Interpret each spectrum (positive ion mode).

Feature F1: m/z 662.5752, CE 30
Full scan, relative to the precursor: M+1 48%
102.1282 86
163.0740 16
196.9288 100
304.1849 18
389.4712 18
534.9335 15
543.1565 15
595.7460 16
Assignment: The ion is C41H76NO5+. A better scan would help confirm this. Much of the strong signal is not assigned to this ion. It comes off at 6.0 min.

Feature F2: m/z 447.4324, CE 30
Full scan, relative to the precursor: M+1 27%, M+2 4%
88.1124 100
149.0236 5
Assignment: Low-mass fragments fit 88.1124 C5H14N+. Formula candidates: C29H55N2O+ (score 0.69, explains 56%). If right, neutral C29H54N2O, [M+H]+. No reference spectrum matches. It comes off at 3.6 min.

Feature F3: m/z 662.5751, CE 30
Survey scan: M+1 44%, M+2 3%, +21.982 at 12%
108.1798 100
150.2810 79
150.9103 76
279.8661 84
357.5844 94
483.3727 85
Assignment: The ion is C41H76NO5+. A better scan would help confirm this. Much of the strong signal is not assigned to this ion. It comes off at 6.2 min.

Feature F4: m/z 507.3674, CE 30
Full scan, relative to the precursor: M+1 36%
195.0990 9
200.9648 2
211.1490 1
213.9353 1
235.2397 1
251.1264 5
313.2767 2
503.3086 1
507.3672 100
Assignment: Best ion formula, uncertain: C28H52NaO6+. It comes off at 3.4 min.
Assigned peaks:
  507.3672 = C28H52NaO6+ (precursor)
  251.1264 = C12H20NaO4+
  211.1490 = C16H19+
  195.0990 = C9H16NaO3+

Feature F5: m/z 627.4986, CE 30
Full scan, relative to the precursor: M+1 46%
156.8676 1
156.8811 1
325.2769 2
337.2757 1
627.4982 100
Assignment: The ion is C38H68NaO5+. Another ion of the same compound would help confirm this. It comes off at 6.2 min.

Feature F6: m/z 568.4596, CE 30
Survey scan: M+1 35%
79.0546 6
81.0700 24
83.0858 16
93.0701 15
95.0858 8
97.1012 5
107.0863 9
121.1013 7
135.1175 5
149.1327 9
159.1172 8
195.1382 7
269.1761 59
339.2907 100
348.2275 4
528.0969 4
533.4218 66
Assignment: Best ion formula, uncertain: C33H62NO6+. It comes off at 3.8 min.
Assigned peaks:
  533.4218 = C33H57O5+ (H2O + NH3 lost)
  339.2907 = C21H39O3+
  269.1761 = C15H25O4+
  195.1382 = C12H19O2+
  159.1172 = C12H15+
  149.1327 = C11H17+
  135.1175 = C10H15+
  121.1013 = C9H13+
  107.0863 = C8H11+
  97.1012 = C7H13+
  95.0858 = C7H11+
  93.0701 = C7H9+
  83.0858 = C6H11+
  81.0700 = C6H9+
  79.0546 = C6H7+

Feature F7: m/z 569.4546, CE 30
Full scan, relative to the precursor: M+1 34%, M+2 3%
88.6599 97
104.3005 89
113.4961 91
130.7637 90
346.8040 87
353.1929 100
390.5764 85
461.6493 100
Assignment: The ion is C32H61N2O6+. Another ion of the same compound would help confirm this. Much of the strong signal is not assigned to this ion. It comes off at 3.5 min.

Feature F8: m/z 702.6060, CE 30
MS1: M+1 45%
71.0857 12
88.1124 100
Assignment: Best ion formula, uncertain: C44H80NO5+. It comes off at 5.5 min.
Possible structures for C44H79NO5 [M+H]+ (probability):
  0.12 CCC=CCC=CCC=CCCCCCCCC(=O)OC(CCCCCCCCCCCCCCC)CCCCCCCC(=O)NCC(=O)O
  0.06 CCC=CCC=CCC=CCCCCCCCCCC(=O)OC(CCCCCCCCCCCCC)CCCCCCCC(=O)NCC(=O)O
  0.06 CCC=CCC=CCC=CCCCCCC(=O)OC(CCCCCCCCCCCCCCCCC)CCCCCCCC(=O)NCC(=O)O
  0.76 none of these
Assigned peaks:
  88.1124 = C5H14N+
  71.0857 = C5H11+

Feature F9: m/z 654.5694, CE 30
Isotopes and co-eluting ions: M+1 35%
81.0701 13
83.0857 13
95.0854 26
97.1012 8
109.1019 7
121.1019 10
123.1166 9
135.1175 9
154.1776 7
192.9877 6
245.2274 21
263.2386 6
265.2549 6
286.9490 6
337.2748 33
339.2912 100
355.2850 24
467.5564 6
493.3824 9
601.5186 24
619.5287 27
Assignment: Best ion formula, uncertain: C39H76NO6+. It comes off at 5.6 min.
Assigned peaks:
  355.2850 = C21H39O4+
  339.2912 = C21H39O3+
  337.2748 = C21H37O3+
  263.2386 = C18H31O+
  245.2274 = C18H29+
  135.1175 = C10H15+
  123.1166 = C9H15+
  121.1019 = C9H13+
  109.1019 = C8H13+
  97.1012 = C7H13+
  95.0854 = C7H11+
  83.0857 = C6H11+
  81.0701 = C6H9+

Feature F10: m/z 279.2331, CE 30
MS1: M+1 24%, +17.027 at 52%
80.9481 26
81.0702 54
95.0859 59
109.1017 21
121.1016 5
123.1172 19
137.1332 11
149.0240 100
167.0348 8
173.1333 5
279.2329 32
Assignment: The ion is C18H31O2+. It comes off at 6.0 min.
Assigned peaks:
  279.2329 = C18H31O2+ (precursor)
  137.1332 = C10H17+
  123.1172 = C9H15+
  121.1016 = C9H13+
  109.1017 = C8H13+
  95.0859 = C7H11+
  81.0702 = C6H9+

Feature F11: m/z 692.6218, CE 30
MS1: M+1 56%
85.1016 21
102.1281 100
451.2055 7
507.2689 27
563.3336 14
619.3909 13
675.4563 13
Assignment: Low-mass fragments fit 102.1281 C6H16N+, 85.1016 C6H13+. Formula candidates: C43H82NO5+ (score 0.25, explains 34%). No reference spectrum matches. It comes off at 5.9 min.

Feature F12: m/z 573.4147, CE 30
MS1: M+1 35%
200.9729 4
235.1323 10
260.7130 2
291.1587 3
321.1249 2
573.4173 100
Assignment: The ion is C33H58NaO6+. Another ion of the same compound would help confirm this. It comes off at 3.8 min.

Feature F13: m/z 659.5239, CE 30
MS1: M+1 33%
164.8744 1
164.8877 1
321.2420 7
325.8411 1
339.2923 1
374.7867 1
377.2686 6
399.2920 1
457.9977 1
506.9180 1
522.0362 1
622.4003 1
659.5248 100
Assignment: Best ion formula, uncertain: C39H72NaO6+. A better scan would help confirm this. It comes off at 5.6 min.
Assigned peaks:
  659.5248 = C39H72NaO6+ (precursor)
  377.2686 = C21H38NaO4+
  321.2420 = C18H34NaO3+

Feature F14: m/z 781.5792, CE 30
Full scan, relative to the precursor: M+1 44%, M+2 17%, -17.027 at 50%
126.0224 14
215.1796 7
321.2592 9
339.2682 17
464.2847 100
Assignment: C44H81N2O7S+; most likely C44H77NO7S as [M+NH4]+. No structure assigned. It comes off at 3.8 min.
Possible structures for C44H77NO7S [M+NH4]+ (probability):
  0.45 CCCCCCCCC=CCCCCCCCC(=O)OC1CCC2(C)C(CCC3C2CC(O)C2(C)C(C(C)CCC(=O)NCCS(=O)(=O)O)CCC32)C1
  0.06 CCCCCCCCC=CCCCCCCCC(=O)OC1CCC2(C)C(C1)CC(O)C1C2CCC2(C)C(C(C)CCC(=O)NCCS(=O)(=O)O)CCC12 (in silico)
  0.49 none of these
Assigned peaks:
  464.2847 = C26H42NO4S+
  321.2592 = C24H33+
  215.1796 = C16H23+
  126.0224 = C2H8NO3S+

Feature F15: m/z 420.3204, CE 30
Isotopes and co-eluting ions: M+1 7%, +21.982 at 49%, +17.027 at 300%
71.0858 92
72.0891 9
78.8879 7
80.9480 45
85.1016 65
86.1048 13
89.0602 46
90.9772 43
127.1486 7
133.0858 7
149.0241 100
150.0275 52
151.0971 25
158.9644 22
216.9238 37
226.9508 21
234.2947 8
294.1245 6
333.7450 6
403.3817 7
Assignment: Low-mass fragments fit 151.0971 C6H15O4+, 127.1486 C9H19+, 89.0602 C4H9O2+, 85.1016 C6H13+, 71.0858 C5H11+. No formula scored well. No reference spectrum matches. It comes off at 3.9 min.

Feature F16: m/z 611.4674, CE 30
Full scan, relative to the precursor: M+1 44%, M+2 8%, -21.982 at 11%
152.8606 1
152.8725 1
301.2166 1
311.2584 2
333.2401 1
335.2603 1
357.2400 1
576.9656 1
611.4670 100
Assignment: Best ion formula, uncertain: C37H64NaO5+. It comes off at 5.4 min.

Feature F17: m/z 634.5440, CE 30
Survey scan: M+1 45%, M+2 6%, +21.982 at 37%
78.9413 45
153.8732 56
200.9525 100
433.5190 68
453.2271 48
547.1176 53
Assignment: Likely inorganic or metal-containing ion. It comes off at 5.4 min.

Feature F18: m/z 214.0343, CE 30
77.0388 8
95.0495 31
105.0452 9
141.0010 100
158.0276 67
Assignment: Formula candidates: C9H9FNO2S+ (score 0.09, explains 85%). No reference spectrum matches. The spectrum may be mixed. It comes off at 3.6 min.

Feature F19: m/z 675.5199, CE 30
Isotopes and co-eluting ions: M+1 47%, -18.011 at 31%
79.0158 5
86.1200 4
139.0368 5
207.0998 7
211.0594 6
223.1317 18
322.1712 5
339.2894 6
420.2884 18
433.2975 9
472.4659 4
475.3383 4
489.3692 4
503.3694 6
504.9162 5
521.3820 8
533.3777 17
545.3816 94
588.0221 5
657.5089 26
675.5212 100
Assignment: Best ion formula, uncertain: C39H72NaO7+. It comes off at 5.0 min.
Assigned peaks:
  675.5212 = C39H72NaO7+ (precursor)
  657.5089 = C39H70NaO6+ (H2O lost)
  545.3816 = C31H54NaO6+
  521.3820 = C29H54NaO6+
  223.1317 = C11H20NaO3+
  211.0594 = C8H12NaO5+
  207.0998 = C10H16NaO3+
  139.0368 = C5H8NaO3+
  79.0158 = C3H4NaO+

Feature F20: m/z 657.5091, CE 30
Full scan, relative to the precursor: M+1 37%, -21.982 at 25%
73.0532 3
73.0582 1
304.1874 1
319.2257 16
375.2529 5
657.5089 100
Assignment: Formula candidates: C39H70NaO6+ (score 0.39, explains 65%). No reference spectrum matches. It comes off at 5.1 min.

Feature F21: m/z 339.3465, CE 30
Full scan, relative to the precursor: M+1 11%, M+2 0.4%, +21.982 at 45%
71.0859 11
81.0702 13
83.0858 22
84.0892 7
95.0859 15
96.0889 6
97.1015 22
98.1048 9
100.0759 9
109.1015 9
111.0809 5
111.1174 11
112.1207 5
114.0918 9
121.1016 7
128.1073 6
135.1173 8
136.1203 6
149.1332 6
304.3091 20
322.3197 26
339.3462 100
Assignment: The ion is C22H44NO+. The selected precursor is its M+1 isotope peak. It comes off at 3.8 min.

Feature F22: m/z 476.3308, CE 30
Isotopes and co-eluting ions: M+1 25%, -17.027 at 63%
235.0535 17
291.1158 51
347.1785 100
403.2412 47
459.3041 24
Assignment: Tentatively bis(2,4-ditert-butylphenyl) hydrogen phosphite, CC(C)(C)c1ccc(OP(O)Oc2ccc(C(C)(C)C)cc2C(C)(C)C)c(C(C)(C)C)c1 (C28H43O3P, [M+NH4]+). Likely class: Benzene and substituted derivatives. It comes off at 3.7 min.
Possible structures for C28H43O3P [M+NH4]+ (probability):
  0.57 bis(2,4-ditert-butylphenyl) hydrogen phosphite, CC(C)(C)c1ccc(OP(O)Oc2ccc(C(C)(C)C)cc2C(C)(C)C)c(C(C)(C)C)c1
  0.43 none of these
Assigned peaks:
  459.3041 = C28H44O3P+ (NH3 lost)
  403.2412 = C24H36O3P+ (C4H11N lost)
  347.1785 = C20H28O3P+
  291.1158 = C16H20O3P+
  235.0535 = C12H12O3P+

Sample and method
Species: Homo sapiens
MS platform: Thermo Q Exactive Plus Orbitrap
Time: time point 8
Method: CSH, positive mode
Material: jejunum lumen supernatant
Run details: factor: Time point 8
Study: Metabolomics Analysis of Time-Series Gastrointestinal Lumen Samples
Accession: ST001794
